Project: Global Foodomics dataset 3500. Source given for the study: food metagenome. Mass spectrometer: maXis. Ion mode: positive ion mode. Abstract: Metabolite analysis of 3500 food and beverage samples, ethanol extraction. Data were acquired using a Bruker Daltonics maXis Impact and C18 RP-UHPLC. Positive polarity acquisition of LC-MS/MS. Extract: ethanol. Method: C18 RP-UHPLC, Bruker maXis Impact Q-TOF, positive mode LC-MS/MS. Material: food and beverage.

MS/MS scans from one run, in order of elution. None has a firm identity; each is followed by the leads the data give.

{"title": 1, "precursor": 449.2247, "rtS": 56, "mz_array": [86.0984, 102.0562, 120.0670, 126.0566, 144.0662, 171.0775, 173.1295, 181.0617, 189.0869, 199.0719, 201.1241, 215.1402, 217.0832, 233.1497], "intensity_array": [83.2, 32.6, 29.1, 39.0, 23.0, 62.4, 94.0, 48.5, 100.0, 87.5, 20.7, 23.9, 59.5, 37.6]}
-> Likely formula C18H32N4O9 ([M+H]+, ion C18H33N4O9+). Estimated probability 0.91.
Possible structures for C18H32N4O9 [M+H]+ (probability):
  CCC(C)C(NC(=O)C(CO)NC(=O)C(N)CCC(=O)O)C(=O)NC(C(=O)O)C(C)O (in silico), p=9%
  CC(C)CC(NC(=O)C(CO)NC(=O)C(N)CCC(=O)O)C(=O)NC(C(=O)O)C(C)O (in silico), p=3%
  not listed, p=88%
Assigned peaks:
  m/z 217.0832 C8H13N2O5+
  m/z 215.1402 C10H19N2O3+
  m/z 201.1241 C9H17N2O3+
  m/z 199.0719 C8H11N2O4+
  m/z 181.0617 C8H9N2O3+
  m/z 173.1295 C8H17N2O2+
  m/z 171.0775 C7H11N2O3+
  m/z 144.0662 C6H10NO3+
  m/z 126.0566 C6H8NO2+
  m/z 120.0670 C4H10NO3+
  m/z 102.0562 C4H8NO2+

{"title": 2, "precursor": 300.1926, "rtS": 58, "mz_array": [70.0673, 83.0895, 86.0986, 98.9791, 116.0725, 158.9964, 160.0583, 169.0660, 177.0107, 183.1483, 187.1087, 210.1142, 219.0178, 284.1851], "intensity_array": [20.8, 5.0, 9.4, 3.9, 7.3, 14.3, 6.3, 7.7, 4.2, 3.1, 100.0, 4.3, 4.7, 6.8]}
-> Likely formula C14H25N3O4 ([M+H]+, ion C14H26N3O4+). This scan alone may not settle the call. Estimated probability 0.87.
Possible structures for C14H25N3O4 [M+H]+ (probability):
  Ala-Pro-Ile, CCC(C)C(NC(=O)C1CCCN1C(=O)C(C)N)C(=O)O, p=12%
  Ala-Pro-Leu, CC(C)CC(NC(=O)C1CCCN1C(=O)C(C)N)C(=O)O, p=4%
  not listed, p=84%
Assigned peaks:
  m/z 210.1142 C11H16NO3+ loss of C3H10N2O
  m/z 187.1087 C8H15N2O3+ loss of C6H11NO
  m/z 116.0725 C5H10NO2+ loss of C9H16N2O2

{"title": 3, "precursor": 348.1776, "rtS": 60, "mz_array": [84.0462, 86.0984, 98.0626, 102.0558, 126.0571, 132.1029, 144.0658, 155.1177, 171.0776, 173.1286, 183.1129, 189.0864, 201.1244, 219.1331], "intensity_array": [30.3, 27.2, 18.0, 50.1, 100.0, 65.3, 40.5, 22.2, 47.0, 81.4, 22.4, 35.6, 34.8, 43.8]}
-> Ion formula probably C14H26N3O7+. This scan alone may not settle the call.

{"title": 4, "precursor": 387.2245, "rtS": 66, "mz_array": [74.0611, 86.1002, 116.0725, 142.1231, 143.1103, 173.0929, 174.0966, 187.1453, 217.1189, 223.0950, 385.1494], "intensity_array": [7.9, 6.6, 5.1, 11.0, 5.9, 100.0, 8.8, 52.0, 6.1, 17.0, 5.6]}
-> Ion formula probably C17H31N4O6+. Estimated probability 0.75.
Assigned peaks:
  m/z 223.0950 C7H15N2O6+ loss of C10H16N2
  m/z 217.1189 C9H17N2O4+ loss of C8H14N2O2
  m/z 187.1453 C9H19N2O2+
  m/z 173.0929 C7H13N2O3+
  m/z 142.1231 C8H16NO+
  m/z 116.0725 C5H10NO2+
  m/z 74.0611 C3H8NO+

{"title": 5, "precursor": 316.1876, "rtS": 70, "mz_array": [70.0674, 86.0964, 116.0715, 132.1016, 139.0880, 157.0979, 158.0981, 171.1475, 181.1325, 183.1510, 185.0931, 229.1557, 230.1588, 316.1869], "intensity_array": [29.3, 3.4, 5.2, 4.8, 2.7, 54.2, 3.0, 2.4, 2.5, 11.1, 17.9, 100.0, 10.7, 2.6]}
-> Likely formula C14H25N3O5 ([M+H]+, ion C14H26N3O5+). Estimated probability 0.98.
Possible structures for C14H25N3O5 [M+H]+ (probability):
  Ser-Pro-Ile, CCC(C)C(NC(=O)C1CCCN1C(=O)C(N)CO)C(=O)O, p=30%
  Ser-Pro-Leu, CC(C)CC(NC(=O)C1CCCN1C(=O)C(N)CO)C(=O)O, p=9%
  not listed, p=61%
Assigned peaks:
  m/z 316.1869 C14H26N3O5+ precursor
  m/z 229.1557 C11H21N2O3+ loss of C3H5NO2
  m/z 185.0931 C8H13N2O3+ loss of C6H13NO2
  m/z 183.1510 C10H19N2O+ loss of C4H7NO4
  m/z 157.0979 C7H13N2O2+ loss of C7H13NO3
  m/z 116.0715 C5H10NO2+

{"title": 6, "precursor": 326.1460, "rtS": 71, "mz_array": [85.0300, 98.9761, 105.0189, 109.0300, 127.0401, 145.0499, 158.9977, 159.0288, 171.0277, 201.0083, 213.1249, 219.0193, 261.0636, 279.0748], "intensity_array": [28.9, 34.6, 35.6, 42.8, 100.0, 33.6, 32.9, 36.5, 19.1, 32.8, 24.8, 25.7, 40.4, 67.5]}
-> Ion formula probably C12H24NO9+. This spectrum alone may not be enough to confirm it.

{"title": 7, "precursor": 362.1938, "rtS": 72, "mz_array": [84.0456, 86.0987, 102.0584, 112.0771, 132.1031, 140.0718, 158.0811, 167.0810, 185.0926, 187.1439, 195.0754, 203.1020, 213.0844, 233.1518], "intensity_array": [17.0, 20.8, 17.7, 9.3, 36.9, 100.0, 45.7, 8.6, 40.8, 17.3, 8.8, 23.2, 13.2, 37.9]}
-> Tentatively Glu-Thr-Ile, CCC(C)C(NC(=O)C(NC(=O)C(N)CCC(=O)O)C(C)O)C(=O)O or a related isomer (C15H27N3O7, [M+H]+). Estimated probability 0.50.
Assigned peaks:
  m/z 233.1518 C10H21N2O4+ loss of C5H7NO3
  m/z 185.0926 C8H13N2O3+ loss of C7H15NO4
  m/z 140.0718 C7H10NO2+
  m/z 132.1031 C6H14NO2+
  m/z 112.0771 C6H10NO+
  m/z 84.0456 C4H6NO+

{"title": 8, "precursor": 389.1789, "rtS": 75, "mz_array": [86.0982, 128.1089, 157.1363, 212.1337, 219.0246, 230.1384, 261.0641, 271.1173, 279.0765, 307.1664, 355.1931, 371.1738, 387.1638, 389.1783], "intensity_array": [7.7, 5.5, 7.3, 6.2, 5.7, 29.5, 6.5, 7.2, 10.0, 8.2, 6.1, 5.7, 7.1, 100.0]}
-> Mass differences fit H2S to 355.1931. Small ions: 128.1089 C7H14NO+. No confident formula. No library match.

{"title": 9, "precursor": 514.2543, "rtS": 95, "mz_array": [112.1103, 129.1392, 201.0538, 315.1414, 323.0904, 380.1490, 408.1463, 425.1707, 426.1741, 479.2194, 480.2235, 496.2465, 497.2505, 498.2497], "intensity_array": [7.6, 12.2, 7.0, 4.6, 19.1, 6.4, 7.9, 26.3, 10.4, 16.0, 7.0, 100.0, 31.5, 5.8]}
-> Mass differences fit H2O to 496.2465, H2O + NH3 to 479.2194. Small ions: 129.1392 C7H17N2+. No confident formula. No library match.

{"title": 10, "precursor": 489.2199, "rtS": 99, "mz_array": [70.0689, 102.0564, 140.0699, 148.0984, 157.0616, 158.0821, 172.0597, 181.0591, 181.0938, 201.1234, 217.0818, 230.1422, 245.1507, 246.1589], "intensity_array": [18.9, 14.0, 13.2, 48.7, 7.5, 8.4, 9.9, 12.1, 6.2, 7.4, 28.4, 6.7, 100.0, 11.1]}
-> Small ions: 157.0616 C6H9N2O3+, 148.0984 C6H14NO3+, 102.0564 C4H8NO2+. No confident formula. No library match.

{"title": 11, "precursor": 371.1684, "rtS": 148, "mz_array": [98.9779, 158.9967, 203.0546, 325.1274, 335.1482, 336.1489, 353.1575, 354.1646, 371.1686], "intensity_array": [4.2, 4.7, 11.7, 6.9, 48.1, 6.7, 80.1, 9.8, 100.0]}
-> Ion formula probably C16H28NaO8+. This scan alone may not settle the call.

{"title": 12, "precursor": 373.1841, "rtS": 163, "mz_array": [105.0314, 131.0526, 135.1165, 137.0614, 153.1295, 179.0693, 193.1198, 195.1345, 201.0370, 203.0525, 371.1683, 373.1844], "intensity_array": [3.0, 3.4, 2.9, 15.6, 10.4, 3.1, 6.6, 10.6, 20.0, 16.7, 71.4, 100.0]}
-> Likely formula C16H30O8 ([M+Na]+, ion C16H30NaO8+).

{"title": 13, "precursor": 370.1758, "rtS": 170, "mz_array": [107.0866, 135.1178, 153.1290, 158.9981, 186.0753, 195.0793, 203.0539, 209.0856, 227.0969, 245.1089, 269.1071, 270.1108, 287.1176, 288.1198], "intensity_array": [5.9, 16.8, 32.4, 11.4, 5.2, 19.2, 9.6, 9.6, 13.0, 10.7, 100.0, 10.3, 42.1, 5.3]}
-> Small ions: 153.1290 C10H17O+, 135.1178 C10H15+, 107.0866 C8H11+. No confident formula. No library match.

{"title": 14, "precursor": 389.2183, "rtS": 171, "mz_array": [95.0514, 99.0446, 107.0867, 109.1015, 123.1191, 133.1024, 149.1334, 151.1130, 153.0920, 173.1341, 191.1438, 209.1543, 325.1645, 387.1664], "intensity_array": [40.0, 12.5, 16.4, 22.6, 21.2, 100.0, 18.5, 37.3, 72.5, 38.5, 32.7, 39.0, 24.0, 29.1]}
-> Small ions: 173.1341 C13H17+, 149.1334 C11H17+, 133.1024 C10H13+, 109.1015 C8H13+, 107.0867 C8H11+. No confident formula. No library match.

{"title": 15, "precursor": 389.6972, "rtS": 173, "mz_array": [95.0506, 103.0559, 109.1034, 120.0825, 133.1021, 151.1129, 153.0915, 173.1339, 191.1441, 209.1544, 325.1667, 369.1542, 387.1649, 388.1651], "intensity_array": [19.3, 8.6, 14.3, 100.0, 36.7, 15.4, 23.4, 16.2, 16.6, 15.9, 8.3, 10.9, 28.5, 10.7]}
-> Small ions: 173.1339 C13H17+, 133.1021 C10H13+, 120.0825 C8H10N+, 103.0559 C8H7+, 95.0506 C6H7O+. Commonly read as 120.0825 (phenylalanine immonium), though other structures fit. No confident formula. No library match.

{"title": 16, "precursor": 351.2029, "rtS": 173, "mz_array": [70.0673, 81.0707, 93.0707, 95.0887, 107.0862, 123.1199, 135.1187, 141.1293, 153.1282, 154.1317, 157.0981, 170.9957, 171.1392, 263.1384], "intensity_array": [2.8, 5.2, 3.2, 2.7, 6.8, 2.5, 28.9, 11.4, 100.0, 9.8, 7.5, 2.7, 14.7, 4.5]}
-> Likely formula C16H30O8 ([M+H]+, ion C16H31O8+). Estimated probability 0.70.
Assigned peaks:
  m/z 171.1392 C10H19O2+ loss of C6H12O6
  m/z 153.1282 C10H17O+ loss of C6H14O7
  m/z 141.1293 C9H17O+
  m/z 135.1187 C10H15+
  m/z 107.0862 C8H11+
  m/z 81.0707 C6H9+

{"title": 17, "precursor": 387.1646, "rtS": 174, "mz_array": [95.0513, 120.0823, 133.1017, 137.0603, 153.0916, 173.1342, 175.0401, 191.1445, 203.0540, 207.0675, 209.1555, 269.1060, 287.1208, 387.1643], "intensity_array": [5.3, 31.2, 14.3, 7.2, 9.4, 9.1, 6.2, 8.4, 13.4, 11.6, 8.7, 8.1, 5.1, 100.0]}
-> Small ions: 173.1342 C13H17+, 133.1017 C10H13+, 120.0823 C8H10N+. Commonly read as 120.0823 (phenylalanine immonium), though other structures fit. No confident formula. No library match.

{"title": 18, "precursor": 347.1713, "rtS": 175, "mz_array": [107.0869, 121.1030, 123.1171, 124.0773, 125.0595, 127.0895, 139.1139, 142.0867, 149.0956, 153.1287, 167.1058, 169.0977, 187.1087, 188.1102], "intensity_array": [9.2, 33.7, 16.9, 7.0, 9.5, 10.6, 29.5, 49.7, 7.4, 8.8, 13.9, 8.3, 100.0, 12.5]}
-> Small ions: 124.0773 C7H10NO+, 123.1171 C9H15+, 121.1030 C9H13+, 107.0869 C8H11+. Tentative formulas, best first: C17H23N4O4+ (score 0.24, explains 74%). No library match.

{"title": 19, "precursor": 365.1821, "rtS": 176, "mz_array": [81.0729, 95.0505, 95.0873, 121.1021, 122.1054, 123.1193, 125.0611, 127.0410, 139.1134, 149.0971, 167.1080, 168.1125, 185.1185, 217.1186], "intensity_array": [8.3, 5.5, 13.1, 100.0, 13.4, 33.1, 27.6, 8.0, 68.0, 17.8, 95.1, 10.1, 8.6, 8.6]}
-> Likely formula C16H28O9 ([M+H]+, ion C16H29O9+). Estimated probability 0.81.
Assigned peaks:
  m/z 185.1185 C10H17O3+ loss of C6H12O6
  m/z 167.1080 C10H15O2+ loss of C6H14O7
  m/z 149.0971 C10H13O+
  m/z 139.1134 C9H15O+
  m/z 125.0611 C7H9O2+
  m/z 121.1021 C9H13+
  m/z 95.0505 C6H7O+

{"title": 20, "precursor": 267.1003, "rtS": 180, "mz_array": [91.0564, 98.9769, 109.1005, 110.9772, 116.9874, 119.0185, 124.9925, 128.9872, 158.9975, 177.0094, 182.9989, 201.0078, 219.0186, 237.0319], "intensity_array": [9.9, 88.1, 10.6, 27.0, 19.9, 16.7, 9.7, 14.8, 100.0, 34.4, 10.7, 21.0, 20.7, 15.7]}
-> No confident formula. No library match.

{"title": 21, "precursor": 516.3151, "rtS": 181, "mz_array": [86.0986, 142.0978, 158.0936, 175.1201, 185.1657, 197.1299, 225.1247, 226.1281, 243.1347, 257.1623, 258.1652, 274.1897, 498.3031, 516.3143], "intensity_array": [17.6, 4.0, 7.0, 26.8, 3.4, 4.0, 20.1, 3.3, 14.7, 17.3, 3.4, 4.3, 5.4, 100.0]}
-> Small ions: 142.0978 C6H12N3O+. No confident formula. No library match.

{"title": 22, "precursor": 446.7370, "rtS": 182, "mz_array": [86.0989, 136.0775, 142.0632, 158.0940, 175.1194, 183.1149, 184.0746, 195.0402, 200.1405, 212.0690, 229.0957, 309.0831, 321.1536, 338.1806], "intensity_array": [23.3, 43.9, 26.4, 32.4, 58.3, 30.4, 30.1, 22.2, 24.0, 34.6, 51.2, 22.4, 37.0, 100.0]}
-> Small ions: 136.0775 C8H10NO+. Commonly read as 136.0775 (tyrosine immonium), though other structures fit. No confident formula. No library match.

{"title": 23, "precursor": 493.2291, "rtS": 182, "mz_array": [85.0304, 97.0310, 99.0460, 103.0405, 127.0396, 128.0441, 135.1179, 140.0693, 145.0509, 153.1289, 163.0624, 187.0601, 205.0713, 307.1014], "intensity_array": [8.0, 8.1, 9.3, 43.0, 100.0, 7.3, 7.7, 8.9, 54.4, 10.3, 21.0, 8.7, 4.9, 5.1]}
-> Likely formula C22H36O12 ([M+H]+, ion C22H37O12+). Estimated probability 0.85.
Assigned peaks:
  m/z 205.0713 C8H13O6+
  m/z 153.1289 C10H17O+
  m/z 145.0509 C6H9O4+
  m/z 135.1179 C10H15+
  m/z 127.0396 C6H7O3+
  m/z 103.0405 C4H7O3+

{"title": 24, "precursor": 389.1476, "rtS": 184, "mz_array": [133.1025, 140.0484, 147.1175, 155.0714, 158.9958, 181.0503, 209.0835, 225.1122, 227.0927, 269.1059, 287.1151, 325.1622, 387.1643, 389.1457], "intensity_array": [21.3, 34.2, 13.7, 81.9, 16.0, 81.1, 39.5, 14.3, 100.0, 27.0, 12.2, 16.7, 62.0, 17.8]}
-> Small ions: 147.1175 C11H15+, 133.1025 C10H13+. No confident formula. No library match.

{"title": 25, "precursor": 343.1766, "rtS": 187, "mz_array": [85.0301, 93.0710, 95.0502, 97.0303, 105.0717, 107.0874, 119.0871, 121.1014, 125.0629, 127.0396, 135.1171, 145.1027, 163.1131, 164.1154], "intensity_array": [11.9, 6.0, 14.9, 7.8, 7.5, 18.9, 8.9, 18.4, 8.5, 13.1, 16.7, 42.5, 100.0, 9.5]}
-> Likely formula C17H26O7 ([M+H]+, ion C17H27O7+). Estimated probability 0.80.
Assigned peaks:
  m/z 163.1131 C11H15O+ loss of C6H12O6
  m/z 145.1027 C11H13+ loss of C6H14O7
  m/z 135.1171 C10H15+
  m/z 127.0396 C6H7O3+
  m/z 121.1014 C9H13+
  m/z 119.0871 C9H11+
  m/z 105.0717 C8H9+
  m/z 95.0502 C6H7O+
  m/z 93.0710 C7H9+

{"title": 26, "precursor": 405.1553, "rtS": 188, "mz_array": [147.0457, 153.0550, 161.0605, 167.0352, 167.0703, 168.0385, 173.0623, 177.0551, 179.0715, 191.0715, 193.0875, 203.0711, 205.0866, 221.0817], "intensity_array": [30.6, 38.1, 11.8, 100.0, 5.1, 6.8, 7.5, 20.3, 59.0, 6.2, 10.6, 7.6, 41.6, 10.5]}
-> Likely formula C21H24O8 ([M+H]+, ion C21H25O8+). Estimated probability 0.81.
Assigned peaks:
  m/z 221.0817 C12H13O4+ loss of C9H12O4
  m/z 205.0866 C12H13O3+
  m/z 203.0711 C12H11O3+
  m/z 193.0875 C11H13O3+
  m/z 191.0715 C11H11O3+
  m/z 179.0715 C10H11O3+
  m/z 177.0551 C10H9O3+
  m/z 167.0352 C8H7O4+
  m/z 161.0605 C10H9O2+
  m/z 153.0550 C8H9O3+
  m/z 147.0457 C9H7O2+

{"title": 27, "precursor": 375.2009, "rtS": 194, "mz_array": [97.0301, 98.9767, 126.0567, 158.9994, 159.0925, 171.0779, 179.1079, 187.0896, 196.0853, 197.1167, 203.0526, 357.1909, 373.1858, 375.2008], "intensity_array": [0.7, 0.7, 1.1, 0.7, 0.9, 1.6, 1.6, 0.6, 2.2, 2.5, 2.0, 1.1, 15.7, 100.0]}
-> Small ions: 159.0925 C10H11N2+, 126.0567 C6H8NO2+. No confident formula. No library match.

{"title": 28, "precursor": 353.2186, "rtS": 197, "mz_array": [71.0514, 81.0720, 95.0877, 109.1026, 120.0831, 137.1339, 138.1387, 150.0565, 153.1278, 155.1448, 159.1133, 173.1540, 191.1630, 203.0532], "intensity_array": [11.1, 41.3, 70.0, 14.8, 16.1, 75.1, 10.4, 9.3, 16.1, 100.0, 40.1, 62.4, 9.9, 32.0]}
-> Ion formula probably C17H29N4O4+. Another ion of the same compound would help confirm this. Estimated probability 0.56.
Assigned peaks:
  m/z 159.1133 C7H15N2O2+ loss of C10H14N2O2
  m/z 155.1448 C10H19O+ loss of C7H10N4O3
  m/z 153.1278 C10H17O+
  m/z 150.0565 C8H8NO2+
  m/z 137.1339 C10H17+
  m/z 109.1026 C8H13+

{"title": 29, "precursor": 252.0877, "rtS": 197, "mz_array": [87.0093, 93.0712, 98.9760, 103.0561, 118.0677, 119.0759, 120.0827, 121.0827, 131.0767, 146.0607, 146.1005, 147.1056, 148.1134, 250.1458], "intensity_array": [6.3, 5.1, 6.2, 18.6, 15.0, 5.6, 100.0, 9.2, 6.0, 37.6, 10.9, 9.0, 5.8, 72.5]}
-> Ion formula probably C12H14NO5+. Estimated probability 0.52.
Possible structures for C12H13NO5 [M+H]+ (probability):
  n-carboxyacetyl-d-phenylalanine, O=C(O)CC(=O)NC(Cc1ccccc1)C(=O)O, p=34%
  not listed, p=66%
Assigned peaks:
  m/z 146.0607 C9H8NO+ loss of C3H6O4
  m/z 120.0827 C8H10N+ loss of C4H4O5
  m/z 93.0712 C7H9+ loss of C5H5NO5
  m/z 87.0093 C3H3O3+ loss of C9H11NO2
